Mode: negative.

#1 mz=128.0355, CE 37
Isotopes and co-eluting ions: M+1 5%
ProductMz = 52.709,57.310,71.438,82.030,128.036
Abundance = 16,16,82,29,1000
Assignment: Best ion formula, uncertain: C5H6NO3-. This scan alone may not settle the call. Observed at 9.1 min.

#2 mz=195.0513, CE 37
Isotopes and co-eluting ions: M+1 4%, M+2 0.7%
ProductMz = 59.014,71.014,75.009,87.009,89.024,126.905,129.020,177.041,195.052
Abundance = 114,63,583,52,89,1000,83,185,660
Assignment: Ion formula C6H11O7-; adduct and structure open. Observed at 9.0 min.

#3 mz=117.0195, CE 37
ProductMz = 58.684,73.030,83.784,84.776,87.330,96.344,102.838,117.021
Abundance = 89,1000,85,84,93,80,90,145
annotation = -,C3H5O2- (loss of CO2),-,-,-,-,-,C4H5O4- precursor
Assignment: Likely formula C4H6O4 ([M-H]-, ion C4H5O4-). This scan alone may not settle the call. The spectrum may be mixed. Observed at 9.0 min.
Candidates for C4H6O4 [M-H]-, with the chance of each: Succinic acid, O=C(O)CCC(=O)O (0.32); 2-(2-hydroxyoxiran-2-yl)acetic acid, O=C(O)CC1(O)CO1 (0.07); CC(O)C(=O)C(=O)O (0.05); other (0.56)

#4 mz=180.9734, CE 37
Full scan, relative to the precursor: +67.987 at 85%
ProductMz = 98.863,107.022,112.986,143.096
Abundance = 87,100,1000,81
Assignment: Likely inorganic or metal-containing ion. Observed at 8.9 min.

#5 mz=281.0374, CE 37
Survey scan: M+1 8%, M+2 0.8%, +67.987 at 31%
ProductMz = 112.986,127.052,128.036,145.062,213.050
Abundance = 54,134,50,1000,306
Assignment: Not annotated. Observed at 9.1 min.

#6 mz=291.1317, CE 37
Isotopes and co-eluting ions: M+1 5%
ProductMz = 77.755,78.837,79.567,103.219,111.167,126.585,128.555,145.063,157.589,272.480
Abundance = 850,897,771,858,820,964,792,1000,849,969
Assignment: Ion formula C10H19N4O6-; adduct and structure open. This ion alone may not settle the call. Much of the strong signal is not assigned to this ion. Observed at 9.0 min.

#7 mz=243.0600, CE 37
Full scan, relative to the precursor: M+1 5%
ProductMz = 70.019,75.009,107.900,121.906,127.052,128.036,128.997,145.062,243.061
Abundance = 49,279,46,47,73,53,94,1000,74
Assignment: Not annotated. Observed at 9.0 min.

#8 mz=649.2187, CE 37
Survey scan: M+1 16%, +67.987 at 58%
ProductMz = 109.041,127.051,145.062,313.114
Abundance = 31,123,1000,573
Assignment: Unknown. Observed at 9.1 min.

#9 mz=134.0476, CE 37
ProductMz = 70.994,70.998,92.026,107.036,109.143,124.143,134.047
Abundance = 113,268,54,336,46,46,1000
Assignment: [M-H]- of C5H5N5; a weak lead is Adenine, Nc1nc[nH]c2ncnc1-2 or something close to it. Observed at 9.0 min.

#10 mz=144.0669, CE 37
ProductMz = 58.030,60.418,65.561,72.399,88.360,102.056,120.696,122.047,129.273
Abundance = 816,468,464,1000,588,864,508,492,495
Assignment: Likely formula C6H11NO3 ([M-H]-, ion C6H10NO3-). Much of the strong signal is not assigned to this ion. Observed at 9.0 min.

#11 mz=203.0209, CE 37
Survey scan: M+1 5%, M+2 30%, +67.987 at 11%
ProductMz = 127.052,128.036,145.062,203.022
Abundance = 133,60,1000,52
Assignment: No confident match or formula. Observed at 9.0 min.

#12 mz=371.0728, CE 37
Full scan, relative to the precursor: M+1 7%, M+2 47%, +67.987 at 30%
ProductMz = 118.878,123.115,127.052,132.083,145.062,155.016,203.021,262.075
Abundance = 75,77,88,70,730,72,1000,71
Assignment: Unknown. Observed at 9.1 min.

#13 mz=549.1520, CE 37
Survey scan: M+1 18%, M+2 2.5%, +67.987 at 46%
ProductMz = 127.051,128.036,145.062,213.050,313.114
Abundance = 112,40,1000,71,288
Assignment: Formula candidates: C28H25N2O10-, score 0.34. Observed at 9.1 min.

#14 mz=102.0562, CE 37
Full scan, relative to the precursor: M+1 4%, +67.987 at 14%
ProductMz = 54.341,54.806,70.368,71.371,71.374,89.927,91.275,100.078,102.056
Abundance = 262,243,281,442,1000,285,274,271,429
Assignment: Ion formula C4H8NO2-; adduct and structure open. Possibly formed in the source. Much of the strong signal is not assigned to this ion. Observed at 9.0 min.

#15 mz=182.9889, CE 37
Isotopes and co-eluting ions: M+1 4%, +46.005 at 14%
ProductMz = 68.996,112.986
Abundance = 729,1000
annotation = CF3-,C2F3O2- (loss of CHF3)
Assignment: Best ion formula, uncertain: C3HF6O2-. Observed at 9.0 min.

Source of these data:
Sample origin: Mus musculus
Instrument: Thermo Q Exactive Plus Orbitrap
Study design: Primary hepatocytes from GLS2 knockout and wild-type mice were compared after a glutamine-free period and 60 min of glutamine resupply. The aim was to find metabolite features altered by GLS2 loss and to test a retention time prediction model for identifying them.
Treatment: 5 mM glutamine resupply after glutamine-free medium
Genotype: GLS2 knockout
Time: 60 min after glutamine
Material: primary hepatocytes
Run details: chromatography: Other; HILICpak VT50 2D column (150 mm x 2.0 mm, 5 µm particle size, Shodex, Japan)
Study: GLS2KO vs WT mouse hepatocytes
Repository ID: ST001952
